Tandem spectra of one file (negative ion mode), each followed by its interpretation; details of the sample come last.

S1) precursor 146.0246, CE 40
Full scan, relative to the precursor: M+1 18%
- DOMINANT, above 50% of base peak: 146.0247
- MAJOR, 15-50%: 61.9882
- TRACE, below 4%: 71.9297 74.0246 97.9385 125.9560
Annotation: Composition C8H4NO2-; not identified further. Retention 22.8 min.

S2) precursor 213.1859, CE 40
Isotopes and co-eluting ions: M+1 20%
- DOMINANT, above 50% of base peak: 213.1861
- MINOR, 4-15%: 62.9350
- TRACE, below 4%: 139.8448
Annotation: Composition C13H25O2-; not identified further. A better scan would help confirm this. Retention 22.9 min.

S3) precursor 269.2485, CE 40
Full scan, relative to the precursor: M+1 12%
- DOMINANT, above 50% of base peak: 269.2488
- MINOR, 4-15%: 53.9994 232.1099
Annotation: Composition C17H33O2-; not identified further. A better scan would help confirm this. Retention 22.9 min.

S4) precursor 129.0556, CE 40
- DOMINANT, above 50% of base peak: 58.9935 68.9956 85.0292 [C4H5O2-] 129.0556 [C6H9O3- (precursor)]
- MAJOR, 15-50%: 57.0342 [C3H5O-] 83.0502 [C5H7O-] 105.1181 111.0447 [C6H7O2-]
Annotation: Ion formula probably C6H9O3-. Estimated probability 0.77. The spectrum may be mixed. Retention 22.9 min.

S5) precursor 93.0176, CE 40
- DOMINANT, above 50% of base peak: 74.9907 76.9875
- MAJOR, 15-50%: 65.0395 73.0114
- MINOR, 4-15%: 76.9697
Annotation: Losses from the precursor: HF to 73.0114. Formula: undetermined. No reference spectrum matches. The spectrum may be mixed. Retention 22.9 min.

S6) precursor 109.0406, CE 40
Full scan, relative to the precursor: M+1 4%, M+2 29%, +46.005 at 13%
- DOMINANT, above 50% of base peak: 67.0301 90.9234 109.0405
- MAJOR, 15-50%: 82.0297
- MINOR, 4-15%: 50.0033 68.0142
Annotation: Likely formula C5H6N2O ([M-H]-, ion C5H5N2O-). Retention 22.9 min.

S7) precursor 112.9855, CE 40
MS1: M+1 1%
- DOMINANT, above 50% of base peak: 68.9957 [CF3-]
- MINOR, 4-15%: 112.9852 [C2F3O2- (precursor)]
- TRACE, below 4%: 85.0293
Annotation: Likely Trifluoroacetic acid, O=C(O)C(F)(F)F (C2HF3O2, [M-H]-). Class: Carboxylic acids and derivatives. Estimated probability 0.82. Retention 22.9 min.
Candidates for C2HF3O2 [M-H]-, with the chance of each: Trifluoroacetic acid, O=C(O)C(F)(F)F (0.82); not listed (0.18)

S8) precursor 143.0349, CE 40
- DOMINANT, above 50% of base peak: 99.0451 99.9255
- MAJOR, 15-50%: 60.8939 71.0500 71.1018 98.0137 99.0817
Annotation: Composition C6H7O4-; not identified further. The spectrum may be mixed. Retention 22.9 min.

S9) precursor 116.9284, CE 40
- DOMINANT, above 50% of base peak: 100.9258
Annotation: Likely inorganic or metal-containing ion. Estimated probability 0.80. Retention 22.9 min.

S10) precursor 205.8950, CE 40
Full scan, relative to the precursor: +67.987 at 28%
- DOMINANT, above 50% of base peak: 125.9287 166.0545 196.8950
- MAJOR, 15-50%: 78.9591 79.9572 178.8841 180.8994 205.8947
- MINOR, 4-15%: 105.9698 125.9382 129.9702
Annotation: Likely inorganic or metal-containing ion. Estimated probability 0.80. Retention 22.9 min.

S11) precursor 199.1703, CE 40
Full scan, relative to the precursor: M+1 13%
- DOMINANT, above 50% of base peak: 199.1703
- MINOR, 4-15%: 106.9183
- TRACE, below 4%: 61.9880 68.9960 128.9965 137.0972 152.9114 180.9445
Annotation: Composition C12H23O2-; not identified further. Retention 22.9 min.

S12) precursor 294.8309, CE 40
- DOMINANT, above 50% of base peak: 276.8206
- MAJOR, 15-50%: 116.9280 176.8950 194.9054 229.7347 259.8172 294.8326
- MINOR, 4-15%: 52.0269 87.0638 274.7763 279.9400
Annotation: Likely inorganic or metal-containing ion. Estimated probability 0.80. Retention 22.9 min.

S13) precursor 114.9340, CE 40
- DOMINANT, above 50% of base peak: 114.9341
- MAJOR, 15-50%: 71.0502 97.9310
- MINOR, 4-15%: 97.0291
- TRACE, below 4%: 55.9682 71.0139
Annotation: Formula: undetermined. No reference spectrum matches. The spectrum may be mixed. Retention 22.9 min.

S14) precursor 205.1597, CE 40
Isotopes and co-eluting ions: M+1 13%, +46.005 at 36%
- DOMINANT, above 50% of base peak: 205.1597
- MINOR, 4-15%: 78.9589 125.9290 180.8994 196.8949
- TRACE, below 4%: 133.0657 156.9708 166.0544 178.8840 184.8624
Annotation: Ion formula probably C14H21O-. The call may need more than this one scan. Retention 23.0 min.

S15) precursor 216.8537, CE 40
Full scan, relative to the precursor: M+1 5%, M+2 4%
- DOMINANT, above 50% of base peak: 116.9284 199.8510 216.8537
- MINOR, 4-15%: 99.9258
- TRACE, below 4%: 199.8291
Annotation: Likely inorganic or metal-containing ion. Estimated probability 0.80. Retention 23.0 min.

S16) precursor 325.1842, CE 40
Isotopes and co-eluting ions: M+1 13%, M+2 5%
- DOMINANT, above 50% of base peak: 325.1850 [C18H29O3S- (precursor)]
- MAJOR, 15-50%: 183.0121 [C8H7O3S-]
- MINOR, 4-15%: 197.0284 [C9H9O3S-]
- TRACE, below 4%: 81.8768 87.8908 103.0259 108.1103 116.0232 116.0445 184.0202 198.0343 212.1084 304.2920
Annotation: Likely formula C18H30O3S ([M-H]-, ion C18H29O3S-). Class: Benzene and substituted derivatives. A better scan would help confirm this. Estimated probability 0.93. Retention 23.1 min.
Candidates for C18H30O3S [M-H]-, with the chance of each: 4-dodecan-3-ylbenzenesulfonic acid, CCCCCCCCCC(CC)c1ccc(S(=O)(=O)O)cc1 (0.16); 4-dodecan-6-ylbenzenesulfonic acid, CCCCCCC(CCCCC)c1ccc(S(=O)(=O)O)cc1 (0.11); 4-dodecan-2-ylbenzenesulfonic acid, CCCCCCCCCCC(C)c1ccc(S(=O)(=O)O)cc1 (0.06); Dodecylbenzenesulfonic acid, CCCCCCCCCCCCc1ccc(S(=O)(=O)O)cc1 (0.05); not listed (0.62)

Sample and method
Mass spectrometer: Thermo Q Exactive HF-X Orbitrap
Preparation in this study: Tissue (10 mg) extracted in 80% methanol with heavy-labelled internal standards; HILIC ZIC-pHILIC pH 9; Q Exactive HF-X, positive/negative polarity switching, full MS; pooled QC injected regularly.
Run type: pooled QC
Method: data-dependent MS/MS, negative mode
Sample: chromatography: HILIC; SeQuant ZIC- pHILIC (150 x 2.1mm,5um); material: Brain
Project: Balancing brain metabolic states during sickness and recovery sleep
